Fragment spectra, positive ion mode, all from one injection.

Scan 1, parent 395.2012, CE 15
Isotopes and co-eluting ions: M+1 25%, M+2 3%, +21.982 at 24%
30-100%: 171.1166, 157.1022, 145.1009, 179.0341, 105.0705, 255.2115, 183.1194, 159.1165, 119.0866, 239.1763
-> Tentative composition C22H29F2O4+. Confidence 0.59. Elutes at 11.7 min.
Candidates for C22H30F2O5 [M+H-H2O]+, with the chance of each: 47% 16(R)-AFP 07 (free acid), CCC#CCC(C)C(O)C=CC1C(O)CC2OC(=CCCCC(=O)O)C(F)(F)C21; 53% none of these
Peak formulas, by exact mass: 145.1009 C11H13+; 159.1165 C12H15+; 171.1166 C13H15+; 179.0341 C9H7O4+; 183.1194 C8H17F2O2+

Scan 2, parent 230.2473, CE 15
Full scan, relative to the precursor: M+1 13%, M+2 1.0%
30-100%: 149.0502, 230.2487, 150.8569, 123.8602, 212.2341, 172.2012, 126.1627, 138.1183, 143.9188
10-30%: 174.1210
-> Tentative composition C14H32NO+. This scan alone may not settle the call. Some main peaks are unassigned, so the spectrum may be mixed. Elutes at 11.7 min.

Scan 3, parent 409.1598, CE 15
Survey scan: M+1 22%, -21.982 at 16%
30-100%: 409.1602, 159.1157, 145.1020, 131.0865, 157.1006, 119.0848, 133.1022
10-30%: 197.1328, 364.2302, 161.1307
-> By mass alone: 145.1020 C11H13+, 133.1022 C10H13+, 131.0865 C10H11+. No formula scored well. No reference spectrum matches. Elutes at 11.7 min.

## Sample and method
MS platform: Waters SYNAPT G2-S
